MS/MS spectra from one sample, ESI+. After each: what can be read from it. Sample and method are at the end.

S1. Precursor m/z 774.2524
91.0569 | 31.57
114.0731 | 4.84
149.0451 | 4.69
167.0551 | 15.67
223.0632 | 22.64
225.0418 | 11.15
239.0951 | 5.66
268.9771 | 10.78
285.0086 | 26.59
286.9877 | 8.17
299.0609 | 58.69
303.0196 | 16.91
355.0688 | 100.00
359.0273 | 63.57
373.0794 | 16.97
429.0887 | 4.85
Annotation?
Reads as siloxane background ion. Confidence 0.95. Retention 664 s.

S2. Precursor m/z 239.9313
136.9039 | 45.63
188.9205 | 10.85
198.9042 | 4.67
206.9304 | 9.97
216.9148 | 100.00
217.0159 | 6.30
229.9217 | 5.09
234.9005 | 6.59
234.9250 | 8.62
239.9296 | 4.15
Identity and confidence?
Reads as inorganic or metal-containing ion. Confidence 0.80. Retention 144 s.

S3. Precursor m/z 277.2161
107.0849 | 3.84 = C8H11+
109.1008 | 4.17 = C8H13+
121.1003 | 5.42 = C9H13+
123.1162 | 4.04 = C9H15+
135.1164 | 4.31 = C10H15+
149.1316 | 5.32 = C11H17+
165.1269 | 5.55 = C11H17O+
179.1427 | 5.33 = C12H19O+ loss of C6H10O
189.0718 | 3.94
193.1588 | 4.49 = C13H21O+ loss of C5H8O
203.0896 | 3.56
231.2097 | 9.25 = C17H27+ loss of CH2O2
235.1672 | 3.49
241.1943 | 4.52 = C18H25+ loss of 2 H2O
249.2202 | 33.01 = C17H29O+ loss of CO
259.1145 | 16.92
259.2042 | 9.63 = C18H27O+ loss of H2O
277.2153 | 100.00 = precursor
Identity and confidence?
Composition C18H29O2+; not identified further. A better scan would help confirm this. Confidence 0.98. Retention 548 s.

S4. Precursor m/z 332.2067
101.0597 | 15.23 = C5H9O2+
113.0835 | 5.02
127.0751 | 44.31 = C7H11O2+
139.1119 | 18.57 = C9H15O+
146.8429 | 8.20
165.0902 | 7.73 = C10H13O2+
167.1071 | 27.51 = C10H15O2+
169.0856 | 77.44 = C9H13O3+
183.1013 | 12.72 = C10H15O3+
185.1168 | 49.44 = C10H17O3+
205.1218 | 10.91 = C13H17O2+
233.1163 | 7.75 = C14H17O3+ loss of C2H13NO3
236.8832 | 5.12
251.1270 | 31.45 = C14H19O4+ loss of C2H11NO2
269.1378 | 35.91 = C14H21O5+ loss of C2H9NO
287.1501 | 22.80
328.3814 | 5.35
332.2069 | 100.00 = precursor
Which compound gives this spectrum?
Ion C16H30NO6+, likely [M+NH4]+ of C16H26O6; structure open. Confidence 0.80. Retention 208 s.

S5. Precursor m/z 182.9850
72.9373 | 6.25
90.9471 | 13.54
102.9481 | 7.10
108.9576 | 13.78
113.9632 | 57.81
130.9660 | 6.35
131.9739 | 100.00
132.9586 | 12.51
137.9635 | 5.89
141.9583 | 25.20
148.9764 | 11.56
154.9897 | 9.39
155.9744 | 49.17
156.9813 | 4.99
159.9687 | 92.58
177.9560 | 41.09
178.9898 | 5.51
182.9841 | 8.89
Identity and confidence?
Reads as inorganic or metal-containing ion. Confidence 0.80. Retention 585 s.

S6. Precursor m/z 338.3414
81.0696 | 6.96 = C6H9+
83.0852 | 11.79 = C6H11+
95.0854 | 7.60 = C7H11+
97.1008 | 14.01 = C7H13+
100.0754 | 6.48 = C5H10NO+
109.1011 | 7.48 = C8H13+
111.1164 | 8.69 = C8H15+
114.0910 | 7.48 = C6H12NO+
121.1007 | 7.15 = C9H13+
123.1174 | 5.91 = C9H15+
128.1071 | 8.35 = C7H14NO+
135.1168 | 9.20 = C10H15+
142.1232 | 5.95 = C8H16NO+
149.1321 | 11.10 = C11H17+
163.1483 | 8.25 = C12H19+
303.3043 | 24.44 = C22H39+ loss of H2O + NH3
321.3150 | 22.63 = C22H41O+ loss of NH3
338.3412 | 100.00 = precursor
Annotation?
A weak lead: FA 22:1 amide, C22H43NO, [M+H]+. Confidence 0.51. Retention 714 s.

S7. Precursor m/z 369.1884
60.8977 | 5.76
91.9471 | 5.74
95.0466 | 7.86 = C4H8NaO+
123.0415 | 14.51 = C5H8NaO2+
125.0207 | 7.65 = C4H6NaO3+
135.0783 | 21.74 = C7H12NaO+
165.0525 | 8.33 = C7H10NaO3+
177.0885 | 54.15 = C9H14NaO2+
181.0830 | 18.82 = C8H14NaO3+
183.0629 | 52.29 = C7H12NaO4+
191.1041 | 9.63 = C10H16NaO2+
233.1150 | 14.47 = C12H18NaO3+
237.1096 | 32.59 = C11H18NaO4+
309.1671 | 30.22 = C15H26NaO5+ loss of C2H4O2
309.2032 | 8.95
311.1465 | 5.33 = C14H24NaO6+ loss of C3H6O
351.1777 | 6.00 = C17H28NaO6+ loss of H2O
369.1879 | 100.00 = precursor
What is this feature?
Ion C17H30NaO7+, likely [M+Na]+ of C17H30O7; structure open. Confidence 0.90. Retention 430 s.

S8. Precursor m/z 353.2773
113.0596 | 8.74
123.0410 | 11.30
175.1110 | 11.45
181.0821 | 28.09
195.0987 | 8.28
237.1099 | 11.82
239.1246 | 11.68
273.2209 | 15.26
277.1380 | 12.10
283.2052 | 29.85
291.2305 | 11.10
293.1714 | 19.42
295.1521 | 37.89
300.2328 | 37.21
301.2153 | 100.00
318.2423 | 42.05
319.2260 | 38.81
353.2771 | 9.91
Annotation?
Formula: undetermined. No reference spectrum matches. Retention 422 s.

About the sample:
Acquired on: LTQ Orbitrap Elite
Run details: run type: blank; method: LC-MS/MS positive mode, LTQ Orbitrap Elite
Study: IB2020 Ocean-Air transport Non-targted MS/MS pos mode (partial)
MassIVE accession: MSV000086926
